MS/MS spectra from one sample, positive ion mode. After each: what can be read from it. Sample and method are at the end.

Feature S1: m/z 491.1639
55.0139 / 47
69.0339 / 57 C4H5O+
70.0655 / 352 C4H8N+
81.0337 / 47 C5H5O+
83.0493 / 54 C5H7O+
84.0814 / 49 C5H10N+
85.0290 / 48 C4H5O2+
86.0965 / 103 C5H12N+
95.0495 / 73 C6H7O+
97.0284 / 71 C5H5O2+
109.0579 / 48
112.0866 / 80
116.0706 / 60 C5H10NO2+
136.0768 / 60 C8H10NO+
137.0601 / 65 C8H9O2+
137.0963 / 56 C9H13O+
151.0388 / 196 C8H7O3+
155.1072 / 76 C9H15O2+
167.0720 / 51
181.0499 / 204 C9H9O4+
271.0303 / 61 C8H10NNaO8+•
275.6999 / 54
292.9133 / 56
347.1228 / 197 C15H20N2NaO6+
429.1634 / 531 C20H26N2NaO7+ (CH2O3 lost)
491.1620 / 1000 C21H28N2NaO10+ precursor
Result: Tentative composition C21H28N2NaO10+. Another ion of the same compound would help confirm this. It comes off at 3.0 min.

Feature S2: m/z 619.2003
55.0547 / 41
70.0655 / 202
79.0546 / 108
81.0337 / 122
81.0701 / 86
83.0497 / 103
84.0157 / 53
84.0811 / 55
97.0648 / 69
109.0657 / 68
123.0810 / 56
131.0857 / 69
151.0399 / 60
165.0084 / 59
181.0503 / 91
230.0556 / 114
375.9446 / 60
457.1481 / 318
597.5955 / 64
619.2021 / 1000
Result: Precursor loses C6H10O5 to 457.1481. Fragments with one fitting formula: 131.0857 C10H11+, 123.0810 C8H11O+, 97.0648 C6H9O+, 84.0811 C5H10N+, 83.0497 C5H7O+, 81.0701 C6H9+, 81.0337 C5H5O+, 79.0546 C6H7+, 70.0655 C4H8N+, 55.0547 C4H7+. No formula scored well. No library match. It comes off at 3.0 min.

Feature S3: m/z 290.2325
70.0655 / 187
71.0496 / 95 C4H7O+
79.0547 / 161 C6H7+
81.0701 / 159 C6H9+
86.0603 / 300
93.0701 / 192 C7H9+
95.0859 / 197 C7H11+
97.0650 / 166 C6H9O+
99.0444 / 186 C5H7O2+
106.0653 / 474
107.0859 / 345 C8H11+
109.0650 / 245 C7H9O+
109.1016 / 209 C8H13+
119.0858 / 181 C9H11+
121.0651 / 204 C8H9O+
123.0808 / 285 C8H11O+
125.0965 / 243 C8H13O+
129.0663 / 250
130.0502 / 93
133.1017 / 231 C10H13+
137.0960 / 147 C9H13O+
142.1232 / 353
145.1016 / 168 C11H13+
147.0807 / 145 C10H11O+
147.1170 / 163 C11H15+
149.0966 / 156 C10H13O+
157.0611 / 238
157.1013 / 94 C12H13+
161.0966 / 183
163.1122 / 297
175.1119 / 176
205.1229 / 193
230.1182 / 1000
231.1017 / 210
271.1669 / 189
272.1391 / 154
Result: Tentative composition C15H32NO4+. A better scan would help confirm this. It comes off at 3.0 min.

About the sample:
Species: Homo sapiens
MS platform: Q Exactive
Study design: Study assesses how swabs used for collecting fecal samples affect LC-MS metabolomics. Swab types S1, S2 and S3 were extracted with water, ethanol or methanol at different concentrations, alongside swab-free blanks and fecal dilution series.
Material: feces
Swab type: S3
Extract: 50% methanol
Method: C18 RP-UHPLC Q Exactive positive
Study: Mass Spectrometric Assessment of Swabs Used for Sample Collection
